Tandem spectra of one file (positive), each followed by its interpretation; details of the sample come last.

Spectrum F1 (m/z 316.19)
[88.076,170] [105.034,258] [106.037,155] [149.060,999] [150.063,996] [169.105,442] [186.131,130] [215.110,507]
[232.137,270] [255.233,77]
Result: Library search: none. No formula scored well. Low-mass fragments fit 88.076 C4H10NO+. tR 594 s.

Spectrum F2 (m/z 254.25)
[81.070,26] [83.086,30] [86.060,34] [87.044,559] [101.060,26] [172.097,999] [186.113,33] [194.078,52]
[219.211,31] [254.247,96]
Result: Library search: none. No formula scored well. tR 649 s.

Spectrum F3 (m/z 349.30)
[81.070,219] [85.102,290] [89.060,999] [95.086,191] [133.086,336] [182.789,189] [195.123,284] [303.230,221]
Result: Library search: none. No formula scored well. Low-mass fragments fit 133.086 C6H13O3+, 95.086 C7H11+, 89.060 C4H9O2+, 85.102 C6H13+, 81.070 C6H9+. tR 641 s.

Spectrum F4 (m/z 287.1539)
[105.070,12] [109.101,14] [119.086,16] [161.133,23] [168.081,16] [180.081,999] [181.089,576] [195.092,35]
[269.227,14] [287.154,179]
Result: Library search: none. No formula scored well. tR 643 s.

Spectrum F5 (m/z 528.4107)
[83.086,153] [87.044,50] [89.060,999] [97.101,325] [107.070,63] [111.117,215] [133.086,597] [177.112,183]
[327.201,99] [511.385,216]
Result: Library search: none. No formula scored well. Low-mass fragments fit 133.086 C6H13O3+, 111.117 C8H15+, 107.070 C4H11O3+, 97.101 C7H13+, 89.060 C4H9O2+, 83.086 C6H11+. tR 541 s.

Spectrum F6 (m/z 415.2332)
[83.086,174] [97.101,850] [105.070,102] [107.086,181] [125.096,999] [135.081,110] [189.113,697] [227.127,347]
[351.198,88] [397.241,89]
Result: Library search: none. No formula scored well. Low-mass fragments fit 135.081 C9H11O+, 125.096 C8H13O+, 107.086 C8H11+, 105.070 C8H9+, 97.101 C7H13+, 83.086 C6H11+. tR 470 s.

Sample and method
Source given for the study: environmental samples
Mass spectrometer: Q Exactive
Study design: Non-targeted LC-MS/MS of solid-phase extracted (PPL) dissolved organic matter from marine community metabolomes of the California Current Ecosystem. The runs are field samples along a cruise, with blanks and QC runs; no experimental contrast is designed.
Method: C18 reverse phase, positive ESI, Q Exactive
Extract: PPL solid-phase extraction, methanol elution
Latitude and longitude as deposited: 34.85 N, 121.51 W
Material: seawater dissolved organic matter
Data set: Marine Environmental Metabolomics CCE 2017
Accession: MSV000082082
